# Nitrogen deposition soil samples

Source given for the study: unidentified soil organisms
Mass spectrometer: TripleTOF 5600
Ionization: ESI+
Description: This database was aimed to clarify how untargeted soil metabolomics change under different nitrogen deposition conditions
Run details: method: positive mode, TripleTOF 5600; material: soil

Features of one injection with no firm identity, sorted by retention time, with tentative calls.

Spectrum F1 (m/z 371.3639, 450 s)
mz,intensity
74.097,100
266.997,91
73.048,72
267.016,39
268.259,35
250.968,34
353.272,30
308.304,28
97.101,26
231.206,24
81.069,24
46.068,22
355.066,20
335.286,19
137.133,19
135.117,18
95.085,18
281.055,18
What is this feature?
Low-mass fragments fit 137.133 C10H17+, 135.117 C10H15+, 97.101 C7H13+, 74.097 C4H12N+.

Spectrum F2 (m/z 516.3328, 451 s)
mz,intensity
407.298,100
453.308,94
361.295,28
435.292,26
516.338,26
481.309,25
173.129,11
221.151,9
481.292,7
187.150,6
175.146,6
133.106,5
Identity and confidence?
Assigned ions: 435.292 C29H39O3+, 361.295 C20H41O5+. Best ion formula, uncertain: C30H46NO6+.

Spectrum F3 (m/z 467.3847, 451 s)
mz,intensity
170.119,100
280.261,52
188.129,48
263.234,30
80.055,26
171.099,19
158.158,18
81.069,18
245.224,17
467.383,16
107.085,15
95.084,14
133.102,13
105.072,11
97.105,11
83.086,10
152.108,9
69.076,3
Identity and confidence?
Fragment formulas: 263.234 C13H31N2O3+, 188.129 C9H18NO3+, 170.119 C9H16NO2+, 81.069 C6H9+. Best ion formula, uncertain: C27H51N2O4+.

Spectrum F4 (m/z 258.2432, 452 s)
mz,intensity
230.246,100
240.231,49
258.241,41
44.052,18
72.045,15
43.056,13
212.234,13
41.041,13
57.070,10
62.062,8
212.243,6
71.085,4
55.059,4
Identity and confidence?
Ion formula C15H32NO2+; adduct and structure open. This scan alone may not settle the call.

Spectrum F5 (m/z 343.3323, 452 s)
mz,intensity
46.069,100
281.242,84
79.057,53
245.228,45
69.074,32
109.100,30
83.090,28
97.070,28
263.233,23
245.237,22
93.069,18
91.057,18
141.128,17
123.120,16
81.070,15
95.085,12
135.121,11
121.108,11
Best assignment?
Low-mass fragments fit 95.085 C7H11+, 81.070 C6H9+.

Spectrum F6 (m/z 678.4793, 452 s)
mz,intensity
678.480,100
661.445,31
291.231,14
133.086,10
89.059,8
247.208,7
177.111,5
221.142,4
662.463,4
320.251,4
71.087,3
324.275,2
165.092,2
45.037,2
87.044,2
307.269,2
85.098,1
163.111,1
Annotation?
Likely formula C35H64O11 ([M+NH4]+, ion C35H68NO11+).
Possible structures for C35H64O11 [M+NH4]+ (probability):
  CCCCCCCCCc1ccc(OCCOCCOCCOCCOCCOCCOCCOCCOCCOCCO)cc1 (49%)
  CCCCCCCCCc1ccccc1OCCOCCOCCOCCOCCOCCOCCOCCOCCOCCO (9%)
  CCC(C)CCC(CC)c1ccc(OCCOCCOCCOCCOCCOCCOCCOCCOCCOCCO)cc1 (4%)
  CC(C)C(C)CC(C)(C)c1ccc(OCCOCCOCCOCCOCCOCCOCCOCCOCCOCCO)cc1 (4%)
  other (34%)

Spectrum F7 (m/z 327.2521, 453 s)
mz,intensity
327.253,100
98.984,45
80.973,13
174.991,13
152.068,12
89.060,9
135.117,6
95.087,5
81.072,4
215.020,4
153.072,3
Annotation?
Best ion formula, uncertain: C19H35O4+. The call may need more than this one scan.

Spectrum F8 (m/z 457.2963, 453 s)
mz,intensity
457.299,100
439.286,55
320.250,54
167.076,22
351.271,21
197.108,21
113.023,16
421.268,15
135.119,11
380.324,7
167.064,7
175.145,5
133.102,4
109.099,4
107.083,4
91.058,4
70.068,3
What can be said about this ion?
Fragments: 439.286 C28H39O4+, 351.271 C25H35O+, 133.102 C10H13+, 113.023 C5H5O3+. Best ion formula, uncertain: C28H41O5+.

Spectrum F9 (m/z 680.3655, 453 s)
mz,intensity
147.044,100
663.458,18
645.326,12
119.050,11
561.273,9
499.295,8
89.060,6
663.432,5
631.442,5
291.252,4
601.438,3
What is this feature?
Fragments: 645.326 C35H49O11+, 291.252 C16H35O4+, 147.044 C9H7O2+, 119.050 C8H7O+, 89.060 C4H9O2+. Best ion formula, uncertain: C35H54NO12+.

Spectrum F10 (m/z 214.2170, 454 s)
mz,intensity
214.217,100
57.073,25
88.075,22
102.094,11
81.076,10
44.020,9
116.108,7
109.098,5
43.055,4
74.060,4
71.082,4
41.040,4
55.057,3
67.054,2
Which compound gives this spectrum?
Ion formula C13H28NO+; adduct and structure open. This scan alone may not settle the call.

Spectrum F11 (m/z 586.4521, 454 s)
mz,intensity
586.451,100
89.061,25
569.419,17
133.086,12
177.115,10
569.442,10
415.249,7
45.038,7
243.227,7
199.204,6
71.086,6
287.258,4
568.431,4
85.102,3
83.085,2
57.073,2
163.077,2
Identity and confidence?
Best ion formula, uncertain: C29H64NO10+. The call may need more than this one scan.

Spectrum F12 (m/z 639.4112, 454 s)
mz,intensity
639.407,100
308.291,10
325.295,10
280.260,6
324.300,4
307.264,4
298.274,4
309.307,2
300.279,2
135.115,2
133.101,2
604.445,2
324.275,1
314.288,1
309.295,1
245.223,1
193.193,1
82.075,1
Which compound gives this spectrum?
Best ion formula, uncertain: C33H60NaO10+. This ion alone may not settle the call.

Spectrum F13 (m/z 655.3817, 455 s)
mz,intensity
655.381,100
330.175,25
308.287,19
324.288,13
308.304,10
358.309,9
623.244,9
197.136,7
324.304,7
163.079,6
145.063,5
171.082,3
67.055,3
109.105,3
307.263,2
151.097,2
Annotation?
Ion formula C33H60KO10+; adduct and structure open. This ion alone may not settle the call.

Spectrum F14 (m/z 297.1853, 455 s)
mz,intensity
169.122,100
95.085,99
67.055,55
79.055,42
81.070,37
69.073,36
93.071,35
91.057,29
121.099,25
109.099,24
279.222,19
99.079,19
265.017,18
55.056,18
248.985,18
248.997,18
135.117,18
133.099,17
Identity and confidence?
Best ion formula, uncertain: C20H25O2+. The call may need more than this one scan.

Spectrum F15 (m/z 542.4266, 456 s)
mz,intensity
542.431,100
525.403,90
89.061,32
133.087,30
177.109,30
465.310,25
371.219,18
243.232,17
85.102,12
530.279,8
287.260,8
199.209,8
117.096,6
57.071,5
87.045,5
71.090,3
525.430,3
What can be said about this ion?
Precursor loses NH3 to 525.403. Low-mass fragments fit 89.061 C4H9O2+, 87.045 C4H7O2+, 85.102 C6H13+. Often a marker: 89.061 (polyethylene glycol unit); isomers are possible.

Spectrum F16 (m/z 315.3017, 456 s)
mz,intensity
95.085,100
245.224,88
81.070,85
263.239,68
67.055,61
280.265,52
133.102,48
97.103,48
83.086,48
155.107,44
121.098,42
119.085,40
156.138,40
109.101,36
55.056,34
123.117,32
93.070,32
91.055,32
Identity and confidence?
Tentative formulas, best first: C18H39N2O2+ (76% of fragment height). Precursor loses H2O + NH3 to 280.265. Low-mass fragments fit 123.117 C9H15+, 109.101 C8H13+, 93.070 C7H9+, 91.055 C7H7+, 83.086 C6H11+, 81.070 C6H9+, 67.055 C5H7+. Often a marker: 91.055 (benzyl or tropylium); isomers are possible.

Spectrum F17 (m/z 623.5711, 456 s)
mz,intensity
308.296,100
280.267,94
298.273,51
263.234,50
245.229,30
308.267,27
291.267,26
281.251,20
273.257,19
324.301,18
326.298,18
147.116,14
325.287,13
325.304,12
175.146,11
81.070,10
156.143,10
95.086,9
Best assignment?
Low-mass fragments fit 147.116 C11H15+, 95.086 C7H11+, 81.070 C6H9+.

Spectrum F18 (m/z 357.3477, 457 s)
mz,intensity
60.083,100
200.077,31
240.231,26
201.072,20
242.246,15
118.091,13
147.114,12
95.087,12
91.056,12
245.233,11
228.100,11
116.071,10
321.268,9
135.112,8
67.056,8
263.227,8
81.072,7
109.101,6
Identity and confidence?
Low-mass fragments fit 135.112 C5H15N2O2+, 116.071 C5H10NO2+, 109.101 C8H13+.

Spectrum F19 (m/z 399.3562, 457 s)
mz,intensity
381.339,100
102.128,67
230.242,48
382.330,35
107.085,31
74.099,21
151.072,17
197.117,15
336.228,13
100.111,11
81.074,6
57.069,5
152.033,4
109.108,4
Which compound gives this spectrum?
Best ion formula, uncertain: C23H47N2O3+. This scan alone may not settle the call.

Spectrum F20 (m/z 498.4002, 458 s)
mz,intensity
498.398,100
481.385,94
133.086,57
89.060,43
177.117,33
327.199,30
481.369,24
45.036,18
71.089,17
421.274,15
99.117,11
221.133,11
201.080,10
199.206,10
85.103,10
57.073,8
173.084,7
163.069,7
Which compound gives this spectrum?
Ion formula C25H56NO8+; adduct and structure open. This scan alone may not settle the call.

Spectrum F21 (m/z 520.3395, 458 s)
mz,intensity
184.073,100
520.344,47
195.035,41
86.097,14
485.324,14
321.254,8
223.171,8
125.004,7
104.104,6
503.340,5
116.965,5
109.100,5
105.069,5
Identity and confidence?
Likely the lipid LPC 18:2 (C26H50NO7P, [M+H]+).

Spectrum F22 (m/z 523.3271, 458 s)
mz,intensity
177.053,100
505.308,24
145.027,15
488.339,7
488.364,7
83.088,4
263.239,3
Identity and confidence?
Ion formula C29H47O8+; adduct and structure open. This scan alone may not settle the call. Much of the strong signal is not assigned to this ion.

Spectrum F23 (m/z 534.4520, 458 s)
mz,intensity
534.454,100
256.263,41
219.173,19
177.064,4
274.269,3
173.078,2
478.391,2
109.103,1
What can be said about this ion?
Peaks explained: 478.391 C29H52NO4+, 256.263 C16H34NO+, 219.173 C15H23O+. Best ion formula, uncertain: C33H60NO4+.
Possible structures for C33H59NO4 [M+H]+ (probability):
  CCCCCCCCCCCCN(CCO)CCOC(=O)CCc1cc(C(C)(C)C)c(O)c(C(C)(C)C)c1 (in silico) (13%)
  other (87%)

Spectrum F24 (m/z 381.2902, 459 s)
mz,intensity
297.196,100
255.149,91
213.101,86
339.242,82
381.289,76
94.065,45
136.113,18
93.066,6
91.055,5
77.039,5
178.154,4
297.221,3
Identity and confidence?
Fragment formulas: 339.242 C22H31N2O+, 297.196 C19H25N2O+, 255.149 C16H19N2O+. [M+H]+ of C25H36N2O; a weak lead is 1,3-bis[2,6-di(propan-2-yl)phenyl]urea, CC(C)c1cccc(C(C)C)c1NC(=O)Nc1c(C(C)C)cccc1C(C)C or something close to it.
Possible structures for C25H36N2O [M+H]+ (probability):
  1,3-bis[2,6-di(propan-2-yl)phenyl]urea, CC(C)c1cccc(C(C)C)c1NC(=O)Nc1c(C(C)C)cccc1C(C)C (37%)
  other (63%)

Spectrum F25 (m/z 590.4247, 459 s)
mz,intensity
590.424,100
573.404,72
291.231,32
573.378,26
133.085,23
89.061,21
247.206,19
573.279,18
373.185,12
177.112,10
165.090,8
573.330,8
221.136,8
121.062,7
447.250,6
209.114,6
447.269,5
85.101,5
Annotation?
Main product ions: 573.404 C31H57O9+, 291.231 C19H31O2+, 247.206 C17H27O+. [M+NH4]+ of C31H56O9, probably CCCCCCCCCc1ccc(OCCOCCOCCOCCOCCOCCOCCOCCO)cc1.
Possible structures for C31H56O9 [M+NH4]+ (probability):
  CCCCCCCCCc1ccc(OCCOCCOCCOCCOCCOCCOCCOCCO)cc1 (71%)
  other (29%)
